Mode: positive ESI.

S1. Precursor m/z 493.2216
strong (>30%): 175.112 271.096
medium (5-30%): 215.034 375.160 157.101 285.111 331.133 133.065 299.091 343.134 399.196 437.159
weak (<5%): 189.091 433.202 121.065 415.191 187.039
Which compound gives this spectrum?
[M+H]+ of C29H32O7; best candidate, uncertain: COC(=O)C1(Cc2ccc(O)c(CC=C(C)C)c2)OC(=O)C(O)=C1c1ccc(O)c(CC=C(C)C)c1. Observed at 707 s.
Peaks: m/z 437.159 C25H25O7+ loss of C4H8; m/z 433.202 C27H29O5+ loss of C2H4O2; m/z 415.191 C27H27O4+ loss of C2H6O3; m/z 399.196 C27H27O3+ loss of C2H6O4; m/z 375.160 C24H23O4+; m/z 343.134 C23H19O3+; m/z 331.133 C22H19O3+; m/z 299.091 C17H15O5+; m/z 285.111 C17H17O4+; m/z 271.096 C16H15O4+; m/z 215.034 C12H7O4+; m/z 189.091 C12H13O2+; m/z 175.112 C12H15O+; m/z 157.101 C12H13+; m/z 133.065 C9H9O+; m/z 121.065 C8H9O+
Possible structures for C29H32O7 [M+H]+ (probability): COC(=O)C1(Cc2ccc(O)c(CC=C(C)C)c2)OC(=O)C(O)=C1c1ccc(O)c(CC=C(C)C)c1 (0.67); something else (0.33)

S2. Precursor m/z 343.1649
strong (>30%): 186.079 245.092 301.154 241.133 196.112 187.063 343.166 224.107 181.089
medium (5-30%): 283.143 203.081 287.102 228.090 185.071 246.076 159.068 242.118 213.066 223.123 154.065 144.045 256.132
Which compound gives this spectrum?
Likely formula C19H22N2O4 ([M+H]+, ion C19H23N2O4+). Observed at 709 s.
Peaks: m/z 343.166 C19H23N2O4+ precursor; m/z 301.154 C17H21N2O3+ loss of C2H2O; m/z 287.102 C15H15N2O4+ loss of C4H8; m/z 283.143 C17H19N2O2+ loss of C2H4O2; m/z 256.132 C16H18NO2+ loss of C3H5NO2; m/z 246.076 C13H12NO4+ loss of C6H11N; m/z 245.092 C13H13N2O3+ loss of C6H10O; m/z 242.118 C15H16NO2+; m/z 241.133 C15H17N2O+; m/z 228.090 C13H12N2O2+•; m/z 224.107 C15H14NO+; m/z 223.123 C15H15N2+; m/z 213.066 C12H9N2O2+; m/z 203.081 C11H11N2O2+; m/z 196.112 C14H14N+; m/z 187.063 C11H9NO2+•; m/z 186.079 C11H10N2O+•; m/z 185.071 C11H9N2O+; m/z 181.089 C13H11N+•; m/z 159.068 C10H9NO+•; m/z 154.065 C11H8N+; m/z 144.045 C9H6NO+

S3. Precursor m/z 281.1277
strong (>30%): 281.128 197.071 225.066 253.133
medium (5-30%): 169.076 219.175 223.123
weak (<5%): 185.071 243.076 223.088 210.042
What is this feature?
Tentative composition C17H17N2O2+. Observed at 710 s.
Peaks: m/z 281.128 C17H17N2O2+ precursor; m/z 253.133 C16H17N2O+ loss of CO; m/z 225.066 C13H9N2O2+ loss of C4H8; m/z 223.123 C15H15N2+ loss of C2H2O2; m/z 197.071 C12H9N2O+ loss of C5H8O; m/z 185.071 C11H9N2O+ loss of C6H8O; m/z 169.076 C11H9N2+

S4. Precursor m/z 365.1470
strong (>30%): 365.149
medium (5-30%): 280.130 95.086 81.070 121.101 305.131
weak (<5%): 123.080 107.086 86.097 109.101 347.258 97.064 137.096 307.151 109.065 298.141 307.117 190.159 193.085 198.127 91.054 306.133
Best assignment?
Likely formula C19H22N2O4 ([M+Na]+, ion C19H22N2NaO4+). Another ion of the same compound would help confirm this. Observed at 710 s.
Peaks: m/z 365.149 C19H22N2NaO4+ precursor; m/z 307.117 C17H18NNaO3+•; m/z 298.141 C16H21NNaO3+ loss of C3HNO; m/z 280.130 C16H19NNaO2+ loss of C3H3NO2; m/z 198.127 C14H16N+; m/z 190.159 C13H20N+; m/z 137.096 C9H13O+; m/z 123.080 C8H11O+; m/z 121.101 C9H13+; m/z 109.101 C8H13+; m/z 109.065 C7H9O+; m/z 107.086 C8H11+; m/z 97.064 C6H9O+; m/z 95.086 C7H11+; m/z 91.054 C7H7+; m/z 86.097 C5H12N+; m/z 81.070 C6H9+

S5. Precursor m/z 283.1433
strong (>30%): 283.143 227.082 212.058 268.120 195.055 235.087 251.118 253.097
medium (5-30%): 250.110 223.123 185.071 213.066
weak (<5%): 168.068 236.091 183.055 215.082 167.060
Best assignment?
Tentative composition C17H19N2O2+. Observed at 720 s.
Peaks: m/z 283.143 C17H19N2O2+ precursor; m/z 268.120 C16H16N2O2+•; m/z 253.097 C15H13N2O2+ loss of C2H6; m/z 251.118 C16H15N2O+ loss of CH4O; m/z 250.110 C16H14N2O+•; m/z 235.087 C15H11N2O+ loss of C2H8O; m/z 227.082 C13H11N2O2+ loss of C4H8; m/z 223.123 C15H15N2+ loss of C2H4O2; m/z 213.066 C12H9N2O2+ loss of C5H10; m/z 212.058 C12H8N2O2+•; m/z 195.055 C12H7N2O+ loss of C5H12O; m/z 185.071 C11H9N2O+ loss of C6H10O

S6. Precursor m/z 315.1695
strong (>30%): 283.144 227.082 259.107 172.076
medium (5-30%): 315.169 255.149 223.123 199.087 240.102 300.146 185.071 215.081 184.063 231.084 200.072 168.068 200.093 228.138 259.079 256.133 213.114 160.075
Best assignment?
Likely calcium adduct ion: CaC12H27N4O3+. Observed at 722 s.

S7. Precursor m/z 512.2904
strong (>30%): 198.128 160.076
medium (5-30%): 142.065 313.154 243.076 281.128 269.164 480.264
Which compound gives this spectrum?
Fragments with one fitting formula: 142.065 C10H8N+. Formula candidates: C32H38N3O3+, score 0.41. Observed at 722 s.

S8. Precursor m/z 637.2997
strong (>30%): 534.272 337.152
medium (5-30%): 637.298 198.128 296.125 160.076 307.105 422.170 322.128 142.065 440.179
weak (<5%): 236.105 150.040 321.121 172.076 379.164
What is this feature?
Tentative composition C35H42N4NaO6+. Observed at 722 s.
Peaks: m/z 637.298 C35H42N4NaO6+ precursor; m/z 534.272 C32H37N3NaO3+; m/z 440.179 C21H27N3NaO6+; m/z 322.128 C16H20NO6+; m/z 321.121 C17H18N2NaO3+; m/z 236.105 C14H15NNaO+; m/z 198.128 C14H16N+; m/z 160.076 C10H10NO+; m/z 150.040 C4H8NO5+; m/z 142.065 C10H8N+

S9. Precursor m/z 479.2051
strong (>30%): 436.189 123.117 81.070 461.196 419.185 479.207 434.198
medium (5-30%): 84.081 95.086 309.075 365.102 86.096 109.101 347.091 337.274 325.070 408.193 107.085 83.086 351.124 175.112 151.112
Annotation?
Neutral losses: H2O to 461.196. Formula candidates: C27H26F3N4O+, score 0.82; C27H28N4NaO3+, score 0.12. If right, neutral C27H25F3N4O, [M+H]+. Under C27H26F3N4O+: main product ions: 461.196 C27H24F3N4+, 408.193 C26H25F3N+, 365.102 C20H12F3N4+, 325.070 C17H8F3N4+, 175.112 C12H15O+, 151.112 C10H15O+, 123.117 C9H15+, 109.101 C8H13+, 107.085 C8H11+, 95.086 C7H11+, 86.096 C5H12N+, 84.081 C5H10N+, 83.086 C6H11+, 81.070 C6H9+. Observed at 725 s.

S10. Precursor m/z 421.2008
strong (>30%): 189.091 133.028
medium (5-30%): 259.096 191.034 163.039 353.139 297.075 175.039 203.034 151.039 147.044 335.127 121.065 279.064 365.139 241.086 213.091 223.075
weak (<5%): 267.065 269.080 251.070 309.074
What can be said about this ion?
Tentative composition C26H29O5+. Observed at 727 s.
Peaks: m/z 365.139 C22H21O5+ loss of C4H8; m/z 353.139 C21H21O5+ loss of C5H8; m/z 335.127 C21H19O4+ loss of C5H10O; m/z 297.075 C17H13O5+; m/z 279.064 C17H11O4+; m/z 269.080 C16H13O4+; m/z 267.065 C16H11O4+; m/z 259.096 C15H15O4+; m/z 251.070 C16H11O3+; m/z 241.086 C15H13O3+; m/z 223.075 C15H11O2+; m/z 213.091 C14H13O2+; m/z 203.034 C11H7O4+; m/z 191.034 C10H7O4+; m/z 189.091 C12H13O2+; m/z 175.039 C10H7O3+; m/z 163.039 C9H7O3+; m/z 151.039 C8H7O3+; m/z 147.044 C9H7O2+; m/z 133.028 C8H5O2+; m/z 121.065 C8H9O+

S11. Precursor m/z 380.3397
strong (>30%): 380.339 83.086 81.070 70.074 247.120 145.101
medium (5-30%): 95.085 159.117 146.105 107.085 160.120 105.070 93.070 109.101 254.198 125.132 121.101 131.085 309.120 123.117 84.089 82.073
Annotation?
Fragments with one fitting formula: 159.117 C12H15+, 145.101 C11H13+, 131.085 C10H11+, 125.132 C9H17+, 123.117 C9H15+, 121.101 C9H13+, 109.101 C8H13+, 107.085 C8H11+, 105.070 C8H9+, 95.085 C7H11+, 93.070 C7H9+, 83.086 C6H11+, 81.070 C6H9+. Observed at 730 s.

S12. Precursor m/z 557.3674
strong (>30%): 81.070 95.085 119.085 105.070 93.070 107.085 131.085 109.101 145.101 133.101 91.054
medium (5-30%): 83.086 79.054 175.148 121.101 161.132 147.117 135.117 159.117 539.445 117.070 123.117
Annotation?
Formula candidates: C30H53O9+, score 0.71. Under C30H53O9+: peaks explained: 175.148 C13H19+, 161.132 C12H17+, 159.117 C12H15+, 147.117 C11H15+, 145.101 C11H13+, 135.117 C10H15+, 133.101 C10H13+, 131.085 C10H11+, 123.117 C9H15+, 121.101 C9H13+, 119.085 C9H11+, 117.070 C9H9+, 109.101 C8H13+, 107.085 C8H11+, 105.070 C8H9+, 95.085 C7H11+, 93.070 C7H9+, 91.054 C7H7+, 83.086 C6H11+, 81.070 C6H9+, 79.054 C6H7+. Observed at 730 s.

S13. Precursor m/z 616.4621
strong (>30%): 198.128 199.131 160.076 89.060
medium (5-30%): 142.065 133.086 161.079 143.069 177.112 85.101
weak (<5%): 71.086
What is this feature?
Ion formula C30H66NO11+; adduct and structure open. A better scan would help confirm this. Observed at 733 s.
Peaks: m/z 198.128 C14H16N+; m/z 177.112 C8H17O4+; m/z 160.076 C10H10NO+; m/z 133.086 C6H13O3+; m/z 89.060 C4H9O2+; m/z 85.101 C6H13+

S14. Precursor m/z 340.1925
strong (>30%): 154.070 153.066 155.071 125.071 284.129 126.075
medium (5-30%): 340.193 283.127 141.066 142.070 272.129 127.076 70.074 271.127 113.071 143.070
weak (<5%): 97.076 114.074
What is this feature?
Tentative composition C20H24N3O2+. The selected precursor is its M+2 isotope peak. Observed at 734 s.

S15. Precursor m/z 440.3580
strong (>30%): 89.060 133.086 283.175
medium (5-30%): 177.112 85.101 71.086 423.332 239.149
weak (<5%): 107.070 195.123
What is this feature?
Tentatively CCCCCCCCCCOCCOCCOCCOCCOCCOCCO or a related isomer (C22H46O7, [M+NH4]+). Class: Organooxygen compounds. Observed at 739 s.
Peaks: m/z 423.332 C22H47O7+ loss of NH3; m/z 283.175 C12H27O7+; m/z 239.149 C10H23O6+; m/z 195.123 C8H19O5+; m/z 177.112 C8H17O4+; m/z 133.086 C6H13O3+; m/z 107.070 C4H11O3+; m/z 89.060 C4H9O2+; m/z 85.101 C6H13+; m/z 71.086 C5H11+
Possible structures for C22H46O7 [M+NH4]+ (probability): CCCCCCCCCCOCCOCCOCCOCCOCCOCCO (0.62); CC(C)CCCCCCCOCCOCCOCCOCCOCCOCCO (0.06); something else (0.32)

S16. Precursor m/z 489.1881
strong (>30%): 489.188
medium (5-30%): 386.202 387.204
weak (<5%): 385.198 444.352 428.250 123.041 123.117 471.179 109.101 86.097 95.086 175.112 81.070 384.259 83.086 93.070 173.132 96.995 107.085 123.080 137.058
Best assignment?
Fragments with one fitting formula: 123.117 C9H15+, 109.101 C8H13+, 86.097 C5H12N+. Observed at 740 s.

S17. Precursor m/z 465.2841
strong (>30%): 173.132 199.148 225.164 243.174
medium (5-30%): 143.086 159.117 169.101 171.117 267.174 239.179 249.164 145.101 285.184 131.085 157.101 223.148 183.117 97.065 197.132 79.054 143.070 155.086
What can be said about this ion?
Likely CCC(C)C(=O)OC1CC(C)C=C2C(O)CC(C)C(CCC3CC(OC(C)=O)CC(=O)O3)C21 or a close isomer (C26H40O7, [M+H]+). Observed at 746 s.
Peaks: m/z 285.184 C19H25O2+; m/z 249.164 C19H21+; m/z 243.174 C17H23O+; m/z 239.179 C18H23+; m/z 225.164 C17H21+; m/z 223.148 C17H19+; m/z 199.148 C15H19+; m/z 197.132 C15H17+; m/z 183.117 C14H15+; m/z 173.132 C13H17+; m/z 171.117 C13H15+; m/z 169.101 C13H13+; m/z 159.117 C12H15+; m/z 157.101 C12H13+; m/z 155.086 C12H11+; m/z 145.101 C11H13+; m/z 143.086 C11H11+; m/z 143.070 C7H11O3+; m/z 131.085 C10H11+; m/z 97.065 C6H9O+; m/z 79.054 C6H7+
Possible structures for C26H40O7 [M+H]+ (probability): CCC(C)C(=O)OC1CC(C)C=C2C(O)CC(C)C(CCC3CC(OC(C)=O)CC(=O)O3)C21 (0.50); CCC(C)C(=O)OC1CC(C)C=C2C=CC(C)C(CCC(CC(O)CC(=O)O)OC(C)=O)C21 (0.19); something else (0.31)

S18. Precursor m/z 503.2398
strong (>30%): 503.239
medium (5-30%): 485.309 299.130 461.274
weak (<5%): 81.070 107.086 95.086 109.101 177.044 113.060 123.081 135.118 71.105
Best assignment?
Fragments with one fitting formula: 123.081 C8H11O+, 113.060 C6H9O2+, 109.101 C8H13+, 107.086 C8H11+, 95.086 C7H11+, 81.070 C6H9+. Observed at 748 s.

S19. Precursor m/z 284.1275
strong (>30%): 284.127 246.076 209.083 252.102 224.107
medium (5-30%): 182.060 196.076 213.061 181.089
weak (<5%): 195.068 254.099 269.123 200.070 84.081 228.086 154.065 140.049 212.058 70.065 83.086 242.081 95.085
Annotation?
Ion formula C17H18NO3+; adduct and structure open. Observed at 757 s.
Peaks: m/z 284.127 C17H18NO3+ precursor; m/z 252.102 C16H14NO2+ loss of CH4O; m/z 242.081 C14H12NO3+ loss of C3H6; m/z 224.107 C15H14NO+ loss of C2H4O2; m/z 209.083 C14H11NO+•; m/z 200.070 C12H10NO2+ loss of C5H8O; m/z 196.076 C13H10NO+ loss of C4H8O2; m/z 182.060 C12H8NO+; m/z 181.089 C13H11N+•; m/z 154.065 C11H8N+; m/z 140.049 C10H6N+; m/z 95.085 C7H11+; m/z 84.081 C5H10N+; m/z 83.086 C6H11+; m/z 70.065 C4H8N+

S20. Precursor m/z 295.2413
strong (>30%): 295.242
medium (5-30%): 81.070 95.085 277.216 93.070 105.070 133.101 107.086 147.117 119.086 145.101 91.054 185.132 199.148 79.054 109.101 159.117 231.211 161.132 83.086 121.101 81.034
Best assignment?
Fragments with one fitting formula: 161.132 C12H17+, 159.117 C12H15+, 147.117 C11H15+, 145.101 C11H13+, 133.101 C10H13+, 121.101 C9H13+, 119.086 C9H11+, 109.101 C8H13+, 107.086 C8H11+, 105.070 C8H9+, 95.085 C7H11+, 93.070 C7H9+, 91.054 C7H7+, 83.086 C6H11+, 81.070 C6H9+, 81.034 C5H5O+, 79.054 C6H7+. Observed at 759 s.

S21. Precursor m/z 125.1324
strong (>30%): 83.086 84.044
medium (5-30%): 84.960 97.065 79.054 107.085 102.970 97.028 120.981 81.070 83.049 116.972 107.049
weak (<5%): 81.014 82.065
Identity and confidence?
Tentative composition C9H17+. Observed at 761 s.

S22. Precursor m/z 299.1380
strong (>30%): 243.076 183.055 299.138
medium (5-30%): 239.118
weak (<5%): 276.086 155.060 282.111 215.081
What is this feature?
Likely formula C17H18N2O3 ([M+H]+, ion C17H19N2O3+). Observed at 773 s.
Peaks: m/z 299.138 C17H19N2O3+ precursor; m/z 282.111 C17H16NO3+ loss of NH3; m/z 243.076 C13H11N2O3+ loss of C4H8; m/z 239.118 C15H15N2O+ loss of C2H4O2; m/z 183.055 C11H7N2O+; m/z 155.060 C10H7N2+

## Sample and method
Species: Ampelomyces
MS platform: Q Exactive
This injection: method: Scherzo column, positive ESI, Q Exactive; extract: methanol-water (1:1); material: fungal Mycelia
Data set: Tomato Endophyte Positive Mode
Tags: Tomato, Endophyte
